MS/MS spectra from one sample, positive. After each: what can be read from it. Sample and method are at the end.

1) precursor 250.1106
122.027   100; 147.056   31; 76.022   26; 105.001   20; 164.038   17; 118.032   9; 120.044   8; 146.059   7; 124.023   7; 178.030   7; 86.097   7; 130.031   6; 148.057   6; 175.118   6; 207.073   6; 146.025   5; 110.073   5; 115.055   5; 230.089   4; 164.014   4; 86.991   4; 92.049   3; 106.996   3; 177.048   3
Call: Ion formula probably C10H20NO4S+. Likely class: Carboxylic acids and derivatives. It comes off at 2.4 min.
Candidates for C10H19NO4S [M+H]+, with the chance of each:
  CCCCC(O)CC(=O)NC(CS)C(=O)O (in silico): 14%
  N-acetylfelinine*, CC(=O)NC(CSC(C)(C)CCO)C(=O)O: 5%
  none of these: 81%
Peak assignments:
  164.038 C5H10NO3S+
  146.059 C9H8NO+
  130.031 C5H8NOS+
  124.023 C6H6NS+
  122.027 C3H8NO2S+
  120.044 C7H6NO+
  118.032 C4H8NOS+
  115.055 C9H7+
  105.001 C3H5O2S+
  86.097 C5H12N+
  76.022 C2H6NS+

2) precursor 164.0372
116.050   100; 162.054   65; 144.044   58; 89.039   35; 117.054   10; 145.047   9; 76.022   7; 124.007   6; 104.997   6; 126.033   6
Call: By mass alone: 89.039 C7H5+. No formula scored well. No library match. It comes off at 2.4 min.

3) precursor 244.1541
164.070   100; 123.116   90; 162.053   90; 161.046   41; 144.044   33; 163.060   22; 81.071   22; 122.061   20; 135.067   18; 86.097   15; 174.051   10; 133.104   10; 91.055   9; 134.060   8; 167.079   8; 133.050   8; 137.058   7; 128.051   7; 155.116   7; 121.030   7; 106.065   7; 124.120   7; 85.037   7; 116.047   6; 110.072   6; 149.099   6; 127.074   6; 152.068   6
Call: Ion formula probably C12H22NO4+. It comes off at 2.5 min.
Peak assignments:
  164.070 C9H10NO2+
  134.060 C8H8NO+
  133.050 C5H9O4+
  127.074 C7H11O2+
  123.116 C9H15+
  122.061 C7H8NO+
  121.030 C7H5O2+
  106.065 C7H8N+
  91.055 C7H7+
  86.097 C5H12N+
  81.071 C6H9+

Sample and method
Source: Mus musculus
Acquired on: maXis
Preparation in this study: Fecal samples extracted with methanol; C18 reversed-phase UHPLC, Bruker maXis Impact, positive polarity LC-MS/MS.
Material: feces
Method: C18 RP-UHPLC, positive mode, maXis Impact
Extract: methanol
Data set: SEED Mouse Fecal
